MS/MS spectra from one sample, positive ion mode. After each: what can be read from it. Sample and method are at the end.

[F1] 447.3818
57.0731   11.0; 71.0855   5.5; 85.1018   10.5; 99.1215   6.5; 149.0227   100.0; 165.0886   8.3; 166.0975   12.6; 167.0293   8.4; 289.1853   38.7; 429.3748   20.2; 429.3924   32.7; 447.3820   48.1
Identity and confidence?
Small ions: 85.1018 C6H13+, 71.0855 C5H11+. Retention time: 329 s.

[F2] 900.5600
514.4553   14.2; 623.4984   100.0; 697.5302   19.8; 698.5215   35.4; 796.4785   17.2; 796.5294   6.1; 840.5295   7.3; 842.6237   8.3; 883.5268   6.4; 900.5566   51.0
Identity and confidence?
Tentative composition C47H83NO13P+. Likely class: Glycerophospholipids. (p = 0.88). Retention time: 305 s.
Assigned peaks: 698.5215: C39H72NO9+; 796.4785: C42H71NO11P+ (C5H12O2 lost); 796.5294: C40H79NO12P+ (C7H4O lost); 900.5566: precursor

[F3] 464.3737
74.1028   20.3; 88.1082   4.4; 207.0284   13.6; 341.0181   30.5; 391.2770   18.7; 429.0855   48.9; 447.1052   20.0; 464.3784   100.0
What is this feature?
Likely siloxane background ion. A better scan would help confirm this. (p = 0.93). Retention time: 207 s.

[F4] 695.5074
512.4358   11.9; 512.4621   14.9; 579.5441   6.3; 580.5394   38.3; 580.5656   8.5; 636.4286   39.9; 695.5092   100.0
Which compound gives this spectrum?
Tentative composition C37H73N2NaO6P+. This ion alone may not settle the call. Retention time: 274 s.

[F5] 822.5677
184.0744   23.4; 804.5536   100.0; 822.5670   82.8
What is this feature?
C46H81NO9P+; most likely C46H80NO9P as [M+H]+. No structure assigned. Likely class: Glycerophospholipids. (p = 0.95). Retention time: 262 s.
Assigned peaks: 184.0744: C5H15NO4P+; 804.5536: C46H79NO8P+ (H2O lost); 822.5670: precursor

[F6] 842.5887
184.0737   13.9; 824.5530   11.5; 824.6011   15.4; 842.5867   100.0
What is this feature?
Tentative composition C46H85NO10P+. (p = 0.64). Retention time: 274 s.
Assigned peaks: 184.0737: C5H15NO4P+; 824.5530: C46H81O10P+•; 842.5867: precursor

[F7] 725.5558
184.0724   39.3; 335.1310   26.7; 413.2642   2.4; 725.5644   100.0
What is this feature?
C41H78N2O6P+; most likely C41H77N2O6P as [M+H]+. No structure assigned. (p = 0.82). Retention time: 299 s.
Assigned peaks: 184.0724: C5H15NO4P+; 725.5644: precursor

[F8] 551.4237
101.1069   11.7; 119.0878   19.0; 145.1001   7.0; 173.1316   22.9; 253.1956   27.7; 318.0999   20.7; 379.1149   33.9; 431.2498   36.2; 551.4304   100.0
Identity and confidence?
Tentative composition C40H55O+. Retention time: 284 s.

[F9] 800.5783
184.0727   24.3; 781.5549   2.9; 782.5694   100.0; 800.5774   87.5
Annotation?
A weak lead: PC 36:3;O, C44H82NO9P, [M+H]+. (p = 0.59). Retention time: 287 s.
Assigned peaks: 184.0727: C5H15NO4P+; 782.5694: C44H81NO8P+ (H2O lost); 800.5774: precursor

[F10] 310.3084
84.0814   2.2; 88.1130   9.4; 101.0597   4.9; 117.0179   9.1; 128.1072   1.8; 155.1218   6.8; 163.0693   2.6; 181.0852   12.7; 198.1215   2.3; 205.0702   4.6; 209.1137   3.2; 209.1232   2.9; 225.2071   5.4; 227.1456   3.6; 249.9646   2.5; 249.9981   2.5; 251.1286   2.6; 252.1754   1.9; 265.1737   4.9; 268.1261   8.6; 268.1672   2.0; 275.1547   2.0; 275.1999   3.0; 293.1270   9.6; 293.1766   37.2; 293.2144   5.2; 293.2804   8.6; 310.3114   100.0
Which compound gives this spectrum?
Small ions: 88.1130 C5H14N+, 84.0814 C5H10N+. Retention time: 227 s.

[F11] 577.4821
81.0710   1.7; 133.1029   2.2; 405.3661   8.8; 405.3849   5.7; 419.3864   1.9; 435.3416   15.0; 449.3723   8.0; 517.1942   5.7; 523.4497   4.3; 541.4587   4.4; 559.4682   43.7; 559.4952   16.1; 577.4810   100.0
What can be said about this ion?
Tentative composition C36H65O5+. A better scan would help confirm this. Retention time: 191 s.

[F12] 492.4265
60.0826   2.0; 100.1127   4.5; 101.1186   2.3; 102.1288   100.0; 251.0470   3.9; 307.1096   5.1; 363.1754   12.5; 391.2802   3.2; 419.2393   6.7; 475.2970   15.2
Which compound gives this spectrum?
Small ions: 102.1288 C6H16N+. Candidate ion formulas, none certain: C27H58NO6+ (39% of fragment height). Retention time: 228 s.

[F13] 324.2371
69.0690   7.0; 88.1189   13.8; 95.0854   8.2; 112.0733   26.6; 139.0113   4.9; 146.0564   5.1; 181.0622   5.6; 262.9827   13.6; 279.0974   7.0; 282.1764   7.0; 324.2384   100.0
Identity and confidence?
Small ions: 95.0854 C7H11+, 69.0690 C5H9+. Retention time: 214 s.

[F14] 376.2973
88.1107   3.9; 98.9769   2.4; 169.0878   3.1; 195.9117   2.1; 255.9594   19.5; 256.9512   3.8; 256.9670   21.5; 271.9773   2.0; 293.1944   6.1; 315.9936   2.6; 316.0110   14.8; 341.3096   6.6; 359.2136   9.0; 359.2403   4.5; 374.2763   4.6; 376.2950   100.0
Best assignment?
Tentative composition C22H43KNO+. This ion alone may not settle the call. Retention time: 271 s.

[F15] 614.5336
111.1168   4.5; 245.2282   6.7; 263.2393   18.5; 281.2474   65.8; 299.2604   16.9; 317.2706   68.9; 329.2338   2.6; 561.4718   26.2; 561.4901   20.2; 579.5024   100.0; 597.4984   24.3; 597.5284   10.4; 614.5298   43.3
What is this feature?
C36H72NO6+; most likely C36H68O6 as [M+NH4]+. No structure assigned. (p = 0.88). Retention time: 191 s.
Assigned peaks: 111.1168: C8H15+; 245.2282: C18H29+; 281.2474: C18H33O2+; 299.2604: C21H33N+•; 317.2706: C18H37O4+; 561.4901: C36H65O4+ (2 H2O + NH3 lost); 579.5024: C36H67O5+ (H2O + NH3 lost); 614.5298: precursor

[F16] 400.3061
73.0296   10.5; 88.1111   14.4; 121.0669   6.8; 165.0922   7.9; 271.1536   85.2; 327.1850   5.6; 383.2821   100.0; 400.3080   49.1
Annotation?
Tentative composition C22H42NO5+. A better scan would help confirm this. Retention time: 342 s.

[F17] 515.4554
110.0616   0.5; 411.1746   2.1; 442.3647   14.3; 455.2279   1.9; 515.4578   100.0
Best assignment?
Tentative composition C33H59N2O2+. A better scan would help confirm this. Retention time: 268 s.

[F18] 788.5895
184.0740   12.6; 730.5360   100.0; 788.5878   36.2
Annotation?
Tentative composition C42H83N3O8P+. (p = 0.58). Retention time: 341 s.
Structure candidates for C42H82N3O8P [M+H]+, most likely first: 0.14 CCCCCCCCCCCCCCCC(=O)OCC(COP(=O)([O-])OCC[N+](C)(C)C)OC(=O)CCCCCCCCCCCCC1(CCCC)N=N1; 0.05 CCCCCCCCCCCCCCCCCC(=O)OCC(COP(=O)([O-])OCC[N+](C)(C)C)OC(=O)CCCCCCCCCCC1(CCCC)N=N1; 0.03 CCCCCCCCCCCCCCCCCC(=O)OCC(COP(=O)([O-])OCC[N+](C)(C)C)OC(=O)CCCCC1(CCCCCCCCCC)N=N1; 0.78 none of these
Assigned peaks: 184.0740: C5H15NO4P+; 730.5360: C40H77NO8P+ (C2H6N2 lost); 788.5878: precursor

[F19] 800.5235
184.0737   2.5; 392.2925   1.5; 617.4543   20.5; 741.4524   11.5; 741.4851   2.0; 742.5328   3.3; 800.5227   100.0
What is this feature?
A weak lead: PC 36:6, C44H76NO8P, [M+Na]+. (p = 0.59). Retention time: 331 s.

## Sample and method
Method: QTOF positive mode
Run type: pooled QC
Study: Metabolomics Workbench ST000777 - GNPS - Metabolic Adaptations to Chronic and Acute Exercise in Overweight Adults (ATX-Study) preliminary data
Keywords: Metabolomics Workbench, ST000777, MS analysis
